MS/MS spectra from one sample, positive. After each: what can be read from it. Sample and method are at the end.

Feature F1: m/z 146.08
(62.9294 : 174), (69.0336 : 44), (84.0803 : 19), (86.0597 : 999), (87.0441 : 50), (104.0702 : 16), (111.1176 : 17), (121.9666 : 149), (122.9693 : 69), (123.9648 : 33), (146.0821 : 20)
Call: By mass alone: 87.0441 C4H7O2+, 86.0597 C4H8NO+. Eluted at 8.3 min.

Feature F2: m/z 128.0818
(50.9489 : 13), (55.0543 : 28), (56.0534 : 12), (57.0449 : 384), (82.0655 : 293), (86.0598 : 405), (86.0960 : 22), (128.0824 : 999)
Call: By mass alone: 86.0598 C4H8NO+, 82.0655 C5H8N+, 57.0449 C2H5N2+, 55.0543 C4H7+. Eluted at 8.3 min.

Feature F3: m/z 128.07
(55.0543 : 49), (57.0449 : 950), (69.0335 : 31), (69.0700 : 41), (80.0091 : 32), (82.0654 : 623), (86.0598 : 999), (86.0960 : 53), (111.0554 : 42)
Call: By mass alone: 86.0598 C4H8NO+, 82.0654 C5H8N+, 57.0449 C2H5N2+. Eluted at 8.3 min.

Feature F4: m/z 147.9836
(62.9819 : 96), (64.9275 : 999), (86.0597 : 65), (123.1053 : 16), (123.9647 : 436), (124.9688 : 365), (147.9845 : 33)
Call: Likely inorganic or metal-containing ion. Confidence 0.80. Eluted at 8.3 min.

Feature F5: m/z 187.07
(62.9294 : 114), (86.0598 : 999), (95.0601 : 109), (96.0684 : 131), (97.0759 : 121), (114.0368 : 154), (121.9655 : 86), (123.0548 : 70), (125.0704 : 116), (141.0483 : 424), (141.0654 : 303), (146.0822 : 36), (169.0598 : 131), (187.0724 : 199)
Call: By mass alone: 97.0759 C5H9N2+, 95.0601 C5H7N2+, 86.0598 C4H8NO+. Eluted at 8.3 min.

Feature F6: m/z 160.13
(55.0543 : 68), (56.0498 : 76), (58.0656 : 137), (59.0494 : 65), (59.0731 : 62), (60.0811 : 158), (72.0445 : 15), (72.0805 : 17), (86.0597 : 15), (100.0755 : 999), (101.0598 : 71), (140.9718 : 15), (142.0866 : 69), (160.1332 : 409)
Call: By mass alone: 100.0755 C5H10NO+. Eluted at 8.3 min.

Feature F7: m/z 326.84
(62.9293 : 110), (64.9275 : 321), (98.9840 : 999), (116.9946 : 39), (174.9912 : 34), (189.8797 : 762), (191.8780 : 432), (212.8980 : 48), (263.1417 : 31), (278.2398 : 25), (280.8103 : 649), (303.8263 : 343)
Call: Likely inorganic or metal-containing ion. Confidence 0.80. Eluted at 8.3 min.

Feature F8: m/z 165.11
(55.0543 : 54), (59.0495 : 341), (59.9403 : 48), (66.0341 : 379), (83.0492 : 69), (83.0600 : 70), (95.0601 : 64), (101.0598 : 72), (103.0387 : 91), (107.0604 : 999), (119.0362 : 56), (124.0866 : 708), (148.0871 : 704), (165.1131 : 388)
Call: By mass alone: 83.0600 C4H7N2+. Eluted at 8.3 min.

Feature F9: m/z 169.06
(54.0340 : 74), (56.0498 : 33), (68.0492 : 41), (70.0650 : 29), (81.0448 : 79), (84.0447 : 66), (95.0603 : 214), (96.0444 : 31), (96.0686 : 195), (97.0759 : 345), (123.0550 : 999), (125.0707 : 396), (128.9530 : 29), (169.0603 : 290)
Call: By mass alone: 125.0707 C6H9N2O+, 123.0550 C6H7N2O+, 97.0759 C5H9N2+, 95.0603 C5H7N2+, 84.0447 C4H6NO+, 81.0448 C4H5N2+, 54.0340 C3H4N+. Eluted at 8.3 min.

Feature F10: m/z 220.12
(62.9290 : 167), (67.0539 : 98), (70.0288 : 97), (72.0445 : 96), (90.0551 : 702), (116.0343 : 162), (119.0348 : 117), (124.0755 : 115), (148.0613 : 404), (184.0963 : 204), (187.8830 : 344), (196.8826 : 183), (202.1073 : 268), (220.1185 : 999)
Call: By mass alone: 119.0348 C5H3N4+, 116.0343 C4H6NO3+, 90.0551 C3H8NO2+, 72.0445 C3H6NO+, 70.0288 C3H4NO+, 67.0539 C5H7+. Eluted at 8.3 min.

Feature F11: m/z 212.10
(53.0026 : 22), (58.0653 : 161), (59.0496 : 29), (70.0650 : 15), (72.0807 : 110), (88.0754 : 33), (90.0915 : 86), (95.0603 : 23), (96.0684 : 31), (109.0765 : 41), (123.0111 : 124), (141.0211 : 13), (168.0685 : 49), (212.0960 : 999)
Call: By mass alone: 90.0915 C4H12NO+, 88.0754 C4H10NO+, 72.0807 C4H10N+, 70.0650 C4H8N+, 59.0496 C3H7O+, 58.0653 C3H8N+. Eluted at 8.3 min.

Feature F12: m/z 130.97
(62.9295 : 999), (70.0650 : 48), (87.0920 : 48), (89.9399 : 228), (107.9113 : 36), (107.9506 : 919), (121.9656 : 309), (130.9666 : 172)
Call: Likely inorganic or metal-containing ion. Confidence 0.80. Eluted at 8.3 min.

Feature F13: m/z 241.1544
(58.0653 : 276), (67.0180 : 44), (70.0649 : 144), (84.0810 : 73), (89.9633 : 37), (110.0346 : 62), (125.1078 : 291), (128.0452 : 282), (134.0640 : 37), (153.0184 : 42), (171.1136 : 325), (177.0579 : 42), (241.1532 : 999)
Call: By mass alone: 125.1078 C7H13N2+, 84.0810 C5H10N+, 70.0649 C4H8N+, 67.0180 C4H3O+, 58.0653 C3H8N+. Often a marker: 84.0810 (lysine or pipecolate immonium), 70.0649 (proline immonium); isomers are possible. Eluted at 8.3 min.

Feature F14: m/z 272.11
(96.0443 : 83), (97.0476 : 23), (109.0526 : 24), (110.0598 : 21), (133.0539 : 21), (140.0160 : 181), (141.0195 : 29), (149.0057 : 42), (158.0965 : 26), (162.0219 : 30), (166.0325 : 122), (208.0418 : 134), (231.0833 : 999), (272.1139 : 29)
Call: By mass alone: 96.0443 C5H6NO+. Eluted at 8.4 min.

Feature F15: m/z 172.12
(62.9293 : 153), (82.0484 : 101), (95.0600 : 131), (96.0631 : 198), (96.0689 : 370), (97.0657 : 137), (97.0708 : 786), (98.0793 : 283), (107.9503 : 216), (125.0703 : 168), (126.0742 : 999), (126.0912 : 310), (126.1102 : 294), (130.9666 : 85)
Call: By mass alone: 126.0912 C7H12NO+, 95.0600 C5H7N2+. Eluted at 8.4 min.

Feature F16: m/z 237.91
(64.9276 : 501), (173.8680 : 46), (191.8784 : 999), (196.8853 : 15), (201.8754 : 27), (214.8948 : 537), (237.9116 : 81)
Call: Likely inorganic or metal-containing ion. Confidence 0.80. Eluted at 8.4 min.

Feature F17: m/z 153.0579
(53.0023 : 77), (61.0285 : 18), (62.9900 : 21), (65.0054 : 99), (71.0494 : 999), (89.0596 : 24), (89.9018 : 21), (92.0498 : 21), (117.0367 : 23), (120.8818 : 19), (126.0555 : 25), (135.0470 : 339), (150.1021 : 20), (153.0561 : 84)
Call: Unassigned. Eluted at 8.4 min.

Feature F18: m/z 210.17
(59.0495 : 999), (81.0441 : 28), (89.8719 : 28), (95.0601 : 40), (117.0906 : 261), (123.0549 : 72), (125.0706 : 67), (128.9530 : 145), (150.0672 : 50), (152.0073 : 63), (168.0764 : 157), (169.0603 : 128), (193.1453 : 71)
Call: No confident match or formula. Eluted at 8.4 min.

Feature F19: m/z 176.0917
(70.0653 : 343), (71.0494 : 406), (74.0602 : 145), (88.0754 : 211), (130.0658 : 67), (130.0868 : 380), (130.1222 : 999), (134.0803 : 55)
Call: By mass alone: 88.0754 C4H10NO+, 74.0602 C3H8NO+, 71.0494 C4H7O+, 70.0653 C4H8N+. Often a marker: 70.0653 (proline immonium); isomers are possible. Eluted at 8.4 min.

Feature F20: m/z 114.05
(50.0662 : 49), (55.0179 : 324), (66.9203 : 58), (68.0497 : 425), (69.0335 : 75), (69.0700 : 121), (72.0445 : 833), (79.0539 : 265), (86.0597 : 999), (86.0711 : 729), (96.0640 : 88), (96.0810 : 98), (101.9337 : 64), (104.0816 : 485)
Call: By mass alone: 69.0700 C5H9+. Eluted at 8.4 min.

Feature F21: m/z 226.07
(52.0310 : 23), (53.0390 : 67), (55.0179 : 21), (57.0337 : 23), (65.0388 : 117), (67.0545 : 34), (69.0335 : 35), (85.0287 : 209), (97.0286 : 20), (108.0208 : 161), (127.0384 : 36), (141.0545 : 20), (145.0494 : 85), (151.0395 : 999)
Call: By mass alone: 145.0494 C6H9O4+, 85.0287 C4H5O2+, 65.0388 C5H5+, 53.0390 C4H5+. Eluted at 8.4 min.

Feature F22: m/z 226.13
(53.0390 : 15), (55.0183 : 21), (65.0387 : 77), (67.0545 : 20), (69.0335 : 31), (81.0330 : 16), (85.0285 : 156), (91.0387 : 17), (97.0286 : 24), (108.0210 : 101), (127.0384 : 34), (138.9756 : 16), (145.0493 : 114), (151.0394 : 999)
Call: By mass alone: 65.0387 C5H5+. Eluted at 8.4 min.

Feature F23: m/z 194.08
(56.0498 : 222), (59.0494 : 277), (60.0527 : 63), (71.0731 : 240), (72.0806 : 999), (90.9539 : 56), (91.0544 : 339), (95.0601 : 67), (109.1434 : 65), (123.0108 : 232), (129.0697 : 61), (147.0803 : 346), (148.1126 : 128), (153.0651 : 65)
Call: By mass alone: 129.0697 C10H9+, 91.0544 C7H7+, 72.0806 C4H10N+, 59.0494 C3H7O+, 56.0498 C3H6N+. Often a marker: 91.0544 (benzyl or tropylium); isomers are possible. Eluted at 8.4 min.

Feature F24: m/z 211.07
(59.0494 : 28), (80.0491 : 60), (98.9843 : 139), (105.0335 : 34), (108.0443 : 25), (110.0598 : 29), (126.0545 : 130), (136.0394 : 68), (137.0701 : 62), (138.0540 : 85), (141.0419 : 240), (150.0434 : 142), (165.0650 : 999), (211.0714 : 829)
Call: By mass alone: 80.0491 C5H6N+. Eluted at 8.4 min.

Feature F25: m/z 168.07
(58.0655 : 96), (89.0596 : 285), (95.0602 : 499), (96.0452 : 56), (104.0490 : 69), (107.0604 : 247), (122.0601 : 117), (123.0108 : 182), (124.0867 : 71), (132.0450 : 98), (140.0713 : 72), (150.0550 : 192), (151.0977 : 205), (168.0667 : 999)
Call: By mass alone: 107.0604 C6H7N2+, 95.0602 C5H7N2+, 89.0596 C4H9O2+, 58.0655 C3H8N+. Often a marker: 89.0596 (polyethylene glycol unit); isomers are possible. Eluted at 8.4 min.

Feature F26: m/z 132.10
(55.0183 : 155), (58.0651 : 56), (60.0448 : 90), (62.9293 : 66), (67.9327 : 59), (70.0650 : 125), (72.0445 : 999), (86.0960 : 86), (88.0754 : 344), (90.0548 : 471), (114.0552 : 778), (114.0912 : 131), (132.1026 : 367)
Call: By mass alone: 114.0912 C6H12NO+, 90.0548 C3H8NO2+, 88.0754 C4H10NO+, 86.0960 C5H12N+, 72.0445 C3H6NO+, 70.0650 C4H8N+, 60.0448 C2H6NO+, 58.0651 C3H8N+. Eluted at 8.4 min.

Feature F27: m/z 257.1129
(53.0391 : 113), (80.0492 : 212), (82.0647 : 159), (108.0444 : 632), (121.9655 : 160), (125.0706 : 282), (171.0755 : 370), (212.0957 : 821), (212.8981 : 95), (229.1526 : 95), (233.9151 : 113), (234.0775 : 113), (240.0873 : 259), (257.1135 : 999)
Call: By mass alone: 125.0706 C6H9N2O+, 108.0444 C6H6NO+, 80.0492 C5H6N+, 53.0391 C4H5+. Eluted at 8.4 min.

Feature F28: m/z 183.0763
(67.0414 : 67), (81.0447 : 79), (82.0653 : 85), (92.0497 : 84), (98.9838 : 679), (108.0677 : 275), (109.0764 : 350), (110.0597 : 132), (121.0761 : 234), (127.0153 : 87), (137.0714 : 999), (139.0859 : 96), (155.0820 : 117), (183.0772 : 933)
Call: By mass alone: 155.0820 C7H11N2O2+, 137.0714 C7H9N2O+, 121.0761 C7H9N2+, 110.0597 C6H8NO+, 109.0764 C6H9N2+, 92.0497 C6H6N+, 82.0653 C5H8N+, 81.0447 C4H5N2+. Eluted at 8.5 min.

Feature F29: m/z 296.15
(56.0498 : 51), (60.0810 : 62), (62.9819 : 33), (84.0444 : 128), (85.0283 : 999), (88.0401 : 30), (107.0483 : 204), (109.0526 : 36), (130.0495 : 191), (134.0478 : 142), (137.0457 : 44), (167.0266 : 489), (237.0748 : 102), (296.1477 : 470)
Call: By mass alone: 85.0283 C4H5O2+, 84.0444 C4H6NO+, 60.0810 C3H10N+, 56.0498 C3H6N+. Often a marker: 85.0283 (the acylcarnitine marker); isomers are possible. Eluted at 8.5 min.

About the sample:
Source: Homo sapiens
Instrument: Q Exactive
This injection: material: urine; clinical group: resistant hypertension patients; extract: chloroform/methanol/water (1:3:1); smoking: ExSmoker; method: pHILIC, Q Exactive, positive mode MS/MS
Study: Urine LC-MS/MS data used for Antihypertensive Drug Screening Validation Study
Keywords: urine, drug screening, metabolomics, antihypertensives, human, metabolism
